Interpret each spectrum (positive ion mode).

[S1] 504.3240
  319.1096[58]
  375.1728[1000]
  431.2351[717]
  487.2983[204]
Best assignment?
Best ion formula, uncertain: C29H47NO4P+. (p = 0.59). RT 346 s.
Peak assignments: 319.1096 = C17H20O4P+; 375.1728 = C21H28O4P+; 431.2351 = C25H36O4P+ (loss of C4H11N); 487.2983 = C29H44O4P+ (loss of NH3)
Ranked candidates for C29H43O4P [M+NH4]+: CC(C)(C)c1cc2c(c(C(C)(C)C)c1)OP(=O)(O)Oc1c(cc(C(C)(C)C)cc1C(C)(C)C)C2, p=0.47; not listed, p=0.53

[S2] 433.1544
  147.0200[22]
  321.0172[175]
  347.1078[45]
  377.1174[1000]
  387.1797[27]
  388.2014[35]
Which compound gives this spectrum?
Candidate ion formulas, none certain: C28H21N2O3+ (54% of fragment height); C20H25N4O5S+ (61% of fragment height). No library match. RT 254 s.

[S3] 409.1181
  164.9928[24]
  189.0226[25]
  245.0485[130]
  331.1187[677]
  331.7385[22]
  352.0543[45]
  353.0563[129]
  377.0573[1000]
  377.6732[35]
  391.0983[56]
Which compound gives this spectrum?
Reads as metal adduct ion. This scan alone may not settle the call. (p = 0.79). RT 260 s.

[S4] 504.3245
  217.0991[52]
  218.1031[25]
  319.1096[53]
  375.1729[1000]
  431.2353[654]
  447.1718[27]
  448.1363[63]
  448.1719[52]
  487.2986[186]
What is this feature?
Best ion formula, uncertain: C29H47NO4P+. (p = 0.59). RT 292 s.
Peak assignments: 217.0991 = C10H18O3P+; 319.1096 = C17H20O4P+; 375.1729 = C21H28O4P+; 431.2353 = C25H36O4P+ (loss of C4H11N); 487.2986 = C29H44O4P+ (loss of NH3)
Ranked candidates for C29H43O4P [M+NH4]+: CC(C)(C)c1cc2c(c(C(C)(C)C)c1)OP(=O)(O)Oc1c(cc(C(C)(C)C)cc1C(C)(C)C)C2, p=0.47; not listed, p=0.53

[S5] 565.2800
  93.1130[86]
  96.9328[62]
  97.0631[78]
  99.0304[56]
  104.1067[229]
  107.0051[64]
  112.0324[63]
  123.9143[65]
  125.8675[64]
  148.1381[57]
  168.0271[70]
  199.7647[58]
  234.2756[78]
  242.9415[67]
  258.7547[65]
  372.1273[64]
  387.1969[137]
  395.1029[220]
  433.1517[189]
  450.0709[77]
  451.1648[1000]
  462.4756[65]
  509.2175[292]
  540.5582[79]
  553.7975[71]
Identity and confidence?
Precursor loses C4H8 to 509.2175. Low-mass fragments fit 104.1067 C5H14NO+. No formula scored well. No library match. RT 307 s.

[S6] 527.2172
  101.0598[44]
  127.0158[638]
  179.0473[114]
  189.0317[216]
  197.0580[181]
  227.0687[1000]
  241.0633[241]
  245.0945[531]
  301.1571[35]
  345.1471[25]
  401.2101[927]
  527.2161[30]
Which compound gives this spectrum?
Ion C22H41O10P2+, likely [M+H]+ of C22H40O10P2; structure open. (p = 0.81). RT 263 s.
Peak assignments: 101.0598 = C5H9O2+; 127.0158 = C2H8O4P+; 179.0473 = C6H12O4P+; 189.0317 = C7H10O4P+; 197.0580 = C6H14O5P+; 227.0687 = C7H16O6P+; 241.0633 = C11H14O4P+; 245.0945 = C11H18O4P+; 401.2101 = C20H34O6P+; 527.2161 = C22H41O10P2+ (precursor)
Ranked candidates for C22H40O10P2 [M+H]+: COP(=O)(OC)OCC(CO)(CO)COP(=O)(OC)Oc1ccc(C(C)(C)C)cc1C(C)(C)C (in silico), p=0.14; not listed, p=0.86

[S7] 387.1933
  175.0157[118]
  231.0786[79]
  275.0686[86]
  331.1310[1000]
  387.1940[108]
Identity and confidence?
Precursor loses C4H8 to 331.1310. Candidate ion formulas, none certain: C19H32O6P+ (100% of fragment height); C24H28NaO3+ (100% of fragment height). Under C19H32O6P+: fragment formulas: 331.1310 C15H24O6P+, 275.0686 C11H16O6P+, 231.0786 C10H16O4P+, 175.0157 C6H8O4P+. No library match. RT 276 s.

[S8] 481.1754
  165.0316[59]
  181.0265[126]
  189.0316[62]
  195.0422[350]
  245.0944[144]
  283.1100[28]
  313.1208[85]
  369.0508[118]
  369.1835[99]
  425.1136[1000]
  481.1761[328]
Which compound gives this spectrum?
Precursor loses C4H8 to 425.1136. Candidate ion formulas, none certain: C20H35O9P2+ (100% of fragment height); C25H31NaO6P+ (100% of fragment height). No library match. RT 309 s.

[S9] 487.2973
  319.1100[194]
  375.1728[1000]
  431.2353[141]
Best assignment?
Tentatively CC(C)(C)c1cc2c(c(C(C)(C)C)c1)OP(=O)(O)Oc1c(cc(C(C)(C)C)cc1C(C)(C)C)C2 (C29H43O4P, [M+H]+). Class: Organic phosphoric acids and derivatives. (p = 0.54). RT 303 s.
Peak assignments: 319.1100 = C17H20O4P+; 375.1728 = C21H28O4P+; 431.2353 = C25H36O4P+ (loss of C4H8)
Ranked candidates for C29H43O4P [M+H]+: CC(C)(C)c1cc2c(c(C(C)(C)C)c1)OP(=O)(O)Oc1c(cc(C(C)(C)C)cc1C(C)(C)C)C2, p=0.54; CC(C)(C)c1ccc2c(C(C)(C)C)c1Cc1c(C(C)(C)C)ccc(c1C(C)(C)C)OP(=O)(O)O2, p=0.04; COP1(=O)Oc2c(cc(C(C)(C)C)cc2C(C)(C)C)-c2cc(C(C)(C)C)cc(C(C)(C)C)c2O1, p=0.04; CC(C)(C)c1cc2c(c(C(C)(C)C)c1)Cc1c(cc(C(C)(C)C)cc1C(C)(C)C)OP(=O)(O)O2, p=0.04; not listed, p=0.34

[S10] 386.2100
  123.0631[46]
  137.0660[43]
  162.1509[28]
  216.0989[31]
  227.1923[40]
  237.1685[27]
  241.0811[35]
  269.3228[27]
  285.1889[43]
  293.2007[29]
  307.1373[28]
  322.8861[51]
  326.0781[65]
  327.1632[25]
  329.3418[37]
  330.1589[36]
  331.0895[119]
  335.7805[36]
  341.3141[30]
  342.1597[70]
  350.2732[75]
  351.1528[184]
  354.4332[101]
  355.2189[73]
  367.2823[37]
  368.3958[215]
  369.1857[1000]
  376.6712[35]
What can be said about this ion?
Candidate ion formulas, none certain: C18H32N3O4S+ (21% of fragment height). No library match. RT 294 s.

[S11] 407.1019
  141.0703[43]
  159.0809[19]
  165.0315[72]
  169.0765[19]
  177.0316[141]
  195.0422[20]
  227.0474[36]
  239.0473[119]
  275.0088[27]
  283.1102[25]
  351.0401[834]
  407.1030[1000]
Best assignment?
Best ion formula, uncertain: C16H25O8P2+. (p = 0.61). RT 264 s.
Peak assignments: 141.0703 = C11H9+; 165.0315 = C5H10O4P+; 177.0316 = C6H10O4P+; 227.0474 = C10H12O4P+; 239.0473 = C11H12O4P+; 351.0401 = C12H17O8P2+ (loss of C4H8); 407.1030 = C16H25O8P2+ (precursor)
Ranked candidates for C16H24O8P2 [M+H]+: COP1(=O)OCC2(CO1)COP(=O)(Oc1ccc(C(C)(C)C)cc1)OC2 (in silico), p=0.14; not listed, p=0.86

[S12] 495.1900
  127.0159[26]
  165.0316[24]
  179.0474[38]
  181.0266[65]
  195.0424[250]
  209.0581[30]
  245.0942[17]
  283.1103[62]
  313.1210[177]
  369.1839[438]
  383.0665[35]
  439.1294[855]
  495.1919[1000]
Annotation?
Precursor loses C4H8 to 439.1294. Candidate ion formulas, none certain: C21H37O9P2+ (100% of fragment height). The first would be C21H36O9P2 as [M+H]+. Under C21H37O9P2+: assigned ions: 439.1294 C17H29O9P2+, 383.0665 C13H21O9P2+, 369.1839 C19H30O5P+, 313.1210 C15H22O5P+, 283.1103 C14H20O4P+, 195.0424 C6H12O5P+, 181.0266 C5H10O5P+, 179.0474 C6H12O4P+. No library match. RT 250 s.

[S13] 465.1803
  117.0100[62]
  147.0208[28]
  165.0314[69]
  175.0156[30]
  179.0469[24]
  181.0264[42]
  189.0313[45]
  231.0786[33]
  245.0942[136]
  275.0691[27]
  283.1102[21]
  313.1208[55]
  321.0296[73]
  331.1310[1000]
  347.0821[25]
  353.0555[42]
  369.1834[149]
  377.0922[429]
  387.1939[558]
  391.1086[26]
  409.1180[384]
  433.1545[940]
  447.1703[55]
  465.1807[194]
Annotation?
Precursor loses CH4O to 433.1545, C4H8 to 409.1180. Candidate ion formulas, none certain: C20H35O8P2+ (100% of fragment height). The first would be C20H34O8P2 as [M+H]+. Under C20H35O8P2+: assigned ions: 447.1703 C20H33O7P2+, 433.1545 C19H31O7P2+, 409.1180 C16H27O8P2+, 377.0922 C15H23O7P2+, 369.1834 C19H30O5P+, 353.0555 C12H19O8P2+, 321.0296 C11H15O7P2+, 313.1208 C15H22O5P+, 245.0942 C11H18O4P+, 189.0313 C7H10O4P+, 181.0264 C5H10O5P+, 165.0314 C5H10O4P+. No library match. RT 255 s.

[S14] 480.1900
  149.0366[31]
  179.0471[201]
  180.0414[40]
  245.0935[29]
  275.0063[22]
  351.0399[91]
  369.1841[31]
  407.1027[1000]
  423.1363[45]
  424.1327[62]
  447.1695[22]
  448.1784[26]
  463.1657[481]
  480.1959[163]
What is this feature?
Candidate ion formulas, none certain: C23H31ClN3O6+ (82% of fragment height); C24H31KN3O5+ (82% of fragment height). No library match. RT 261 s.

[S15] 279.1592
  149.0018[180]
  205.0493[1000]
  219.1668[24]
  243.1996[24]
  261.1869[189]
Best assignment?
The ion is C16H23O4+. This scan alone may not settle the call. Some main peaks are unassigned, so the spectrum may be mixed. RT 326 s.

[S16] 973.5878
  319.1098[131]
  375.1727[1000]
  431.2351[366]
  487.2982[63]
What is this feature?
Best ion formula, uncertain: C58H87O8P2+. (p = 0.83). RT 342 s.
Peak assignments: 319.1098 = C17H20O4P+; 375.1727 = C21H28O4P+; 431.2351 = C25H36O4P+
Ranked candidates for C29H43O4P [2M+H]+: CC(C)(C)c1cc2c(c(C(C)(C)C)c1)OP(=O)(O)Oc1c(cc(C(C)(C)C)cc1C(C)(C)C)C2, p=0.30; not listed, p=0.70

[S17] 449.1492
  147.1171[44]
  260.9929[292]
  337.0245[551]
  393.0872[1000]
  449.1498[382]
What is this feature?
Precursor loses C4H8 to 393.0872. Candidate ion formulas, none certain: C19H31O8P2+ (100% of fragment height); C24H27NaO5P+ (100% of fragment height). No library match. RT 299 s.

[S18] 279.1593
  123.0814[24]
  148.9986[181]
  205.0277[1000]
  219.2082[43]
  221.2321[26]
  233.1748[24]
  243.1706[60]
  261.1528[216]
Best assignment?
The ion is C16H23O4+. This scan alone may not settle the call. Some main peaks are unassigned, so the spectrum may be mixed. RT 298 s.

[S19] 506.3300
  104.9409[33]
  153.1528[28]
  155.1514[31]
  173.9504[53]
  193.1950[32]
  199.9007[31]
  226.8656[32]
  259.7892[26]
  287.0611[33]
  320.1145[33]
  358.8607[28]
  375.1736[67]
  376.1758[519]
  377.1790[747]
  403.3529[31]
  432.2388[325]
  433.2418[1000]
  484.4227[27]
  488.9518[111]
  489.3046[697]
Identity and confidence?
Precursor loses NH3 to 489.3046. Candidate ion formulas, none certain: C29H48NO4S+ (42% of fragment height). Under C29H48NO4S+: assigned ions: 489.3046 C29H45O4S+, 433.2418 C25H37O4S+, 377.1790 C21H29O4S+. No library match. RT 316 s.

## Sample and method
MS platform: LTQ Velos ETD
Run type: pooled QC
Method: lipidomics LC-MS/MS positive mode
Data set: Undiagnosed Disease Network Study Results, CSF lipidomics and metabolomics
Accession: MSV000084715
